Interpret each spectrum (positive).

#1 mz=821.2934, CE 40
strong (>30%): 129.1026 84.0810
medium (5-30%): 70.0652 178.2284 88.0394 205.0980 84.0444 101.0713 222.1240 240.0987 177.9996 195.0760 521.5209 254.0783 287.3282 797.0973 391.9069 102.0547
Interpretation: Small ions: 129.1026 C6H13N2O+, 102.0547 C4H8NO2+, 101.0713 C4H9N2O+, 88.0394 C3H6NO2+, 84.0810 C5H10N+, 84.0444 C4H6NO+, 70.0652 C4H8N+.

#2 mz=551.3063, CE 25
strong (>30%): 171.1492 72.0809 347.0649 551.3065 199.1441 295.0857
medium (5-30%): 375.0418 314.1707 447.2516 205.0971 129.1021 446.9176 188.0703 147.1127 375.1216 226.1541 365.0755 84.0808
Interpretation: Small ions: 171.1492 C9H19N2O+, 147.1127 C6H15N2O2+, 129.1021 C6H13N2O+, 84.0808 C5H10N+, 72.0809 C4H10N+.

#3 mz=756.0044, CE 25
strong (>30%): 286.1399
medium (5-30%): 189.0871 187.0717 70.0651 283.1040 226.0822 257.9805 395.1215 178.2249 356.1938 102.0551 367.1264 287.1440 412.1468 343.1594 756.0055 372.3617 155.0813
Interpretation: Small ions: 155.0813 C7H11N2O2+, 102.0551 C4H8NO2+, 70.0651 C4H8N+.

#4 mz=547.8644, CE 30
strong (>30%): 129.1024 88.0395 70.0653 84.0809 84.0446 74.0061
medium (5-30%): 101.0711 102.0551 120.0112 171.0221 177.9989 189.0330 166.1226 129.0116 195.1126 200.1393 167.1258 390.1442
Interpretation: Small ions: 166.1226 C10H16NO+, 129.1024 C6H13N2O+, 102.0551 C4H8NO2+, 101.0711 C4H9N2O+, 88.0395 C3H6NO2+, 84.0809 C5H10N+, 84.0446 C4H6NO+, 70.0653 C4H8N+.

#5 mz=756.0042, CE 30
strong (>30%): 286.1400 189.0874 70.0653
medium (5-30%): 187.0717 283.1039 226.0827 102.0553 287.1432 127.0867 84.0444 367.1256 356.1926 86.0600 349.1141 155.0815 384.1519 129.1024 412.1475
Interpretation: Small ions: 155.0815 C7H11N2O2+, 129.1024 C6H13N2O+, 127.0867 C6H11N2O+, 102.0553 C4H8NO2+, 86.0600 C4H8NO+, 84.0444 C4H6NO+, 70.0653 C4H8N+.

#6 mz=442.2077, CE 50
strong (>30%): 58.0653 [C3H8N+]
medium (5-30%): 188.1184 214.0975 218.0749
weak (<5%): 120.0809 [C8H10N+]
Interpretation: C21H32NO9+; most likely C21H31NO9 as [M+H]+. No structure assigned. This scan alone may not settle the call.

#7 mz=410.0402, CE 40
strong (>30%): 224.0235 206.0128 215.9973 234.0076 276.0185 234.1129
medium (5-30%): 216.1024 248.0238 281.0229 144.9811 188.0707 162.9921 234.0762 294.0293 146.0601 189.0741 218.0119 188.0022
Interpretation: Reads as calcium adduct ion (CaC15H16NO10+).

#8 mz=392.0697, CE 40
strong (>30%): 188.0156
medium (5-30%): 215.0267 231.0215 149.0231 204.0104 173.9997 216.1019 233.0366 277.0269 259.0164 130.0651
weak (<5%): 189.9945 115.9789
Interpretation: Small ions: 149.0231 C8H5O3+, 130.0651 C9H8N+.

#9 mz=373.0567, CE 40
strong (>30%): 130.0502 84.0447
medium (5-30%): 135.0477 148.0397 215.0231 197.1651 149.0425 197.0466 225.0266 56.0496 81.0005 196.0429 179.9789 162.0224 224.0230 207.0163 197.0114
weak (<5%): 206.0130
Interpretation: Small ions: 130.0502 C5H8NO3+, 84.0447 C4H6NO+, 56.0496 C3H6N+.

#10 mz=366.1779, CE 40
strong (>30%): 235.0831 [C10H11N4O3+ (C6H13NO2 lost)] 190.0615 [C9H8N3O2+ (C7H16N2O3 lost)] 190.0866 [C11H12NO2+ (C5H12N4O3 lost)] 110.0715 [C5H8N3+] 217.0728 [C10H9N4O2+ (C6H15NO3 lost)] 189.0776 [C9H9N4O+ (C7H15NO4 lost)]
medium (5-30%): 190.0978 [C10H12N3O+ (C6H12N2O4 lost)] 218.0566 [C10H8N3O3+ (C6H16N2O2 lost)] 193.0720 [C8H9N4O2+ (C8H15NO3 lost)] 253.0930 [C10H13N4O4+ (C6H11NO lost)] 165.0772 [C7H9N4O+] 207.0878 [C9H11N4O2+ (C7H13NO3 lost)] 120.0808 [C8H10N+] 138.0552 [C7H8NO2+] 217.9903
weak (<5%): 154.0866 [C8H12NO2+]
Interpretation: The ion is C16H24N5O5+. This scan alone may not settle the call.

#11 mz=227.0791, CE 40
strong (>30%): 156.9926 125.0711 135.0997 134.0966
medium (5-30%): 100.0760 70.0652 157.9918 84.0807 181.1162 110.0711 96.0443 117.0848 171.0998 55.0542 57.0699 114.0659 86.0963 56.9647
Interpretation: The ion is C11H12N2NaO2+. This scan alone may not settle the call.

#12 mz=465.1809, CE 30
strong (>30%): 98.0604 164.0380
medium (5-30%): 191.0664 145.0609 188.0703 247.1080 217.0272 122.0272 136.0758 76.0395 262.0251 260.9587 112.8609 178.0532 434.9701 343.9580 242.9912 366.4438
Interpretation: Small ions: 145.0609 C5H9N2O3+, 136.0758 C8H10NO+, 98.0604 C5H8NO+, 76.0395 C2H6NO2+. Candidate ion formulas, none certain: C21H29N4O6S+ (score 0.19, explains 67%).

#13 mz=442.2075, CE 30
strong (>30%): 58.0653 [C3H8N+]
medium (5-30%): 321.1017 355.0892
Interpretation: C21H32NO9+; most likely C21H31NO9 as [M+H]+. No structure assigned. This scan alone may not settle the call.

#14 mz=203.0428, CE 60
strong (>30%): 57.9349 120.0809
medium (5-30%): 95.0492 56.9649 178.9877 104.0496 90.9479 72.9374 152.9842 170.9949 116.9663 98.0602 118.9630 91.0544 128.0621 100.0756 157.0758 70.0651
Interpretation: Small ions: 104.0496 C7H6N+, 95.0492 C6H7O+.

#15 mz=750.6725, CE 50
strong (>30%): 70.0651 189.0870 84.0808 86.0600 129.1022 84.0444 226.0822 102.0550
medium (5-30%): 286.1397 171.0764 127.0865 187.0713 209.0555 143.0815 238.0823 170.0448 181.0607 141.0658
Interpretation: Small ions: 171.0764 C7H11N2O3+, 170.0448 C7H8NO4+, 143.0815 C6H11N2O2+, 141.0658 C6H9N2O2+, 129.1022 C6H13N2O+, 127.0865 C6H11N2O+, 102.0550 C4H8NO2+, 86.0600 C4H8NO+, 84.0808 C5H10N+, 84.0444 C4H6NO+, 70.0651 C4H8N+. Candidate ion formulas, none certain: C45H88N3O5+ (score 0.27, explains 97%).

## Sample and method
Species named by the depositors: Homo sapiens
Title: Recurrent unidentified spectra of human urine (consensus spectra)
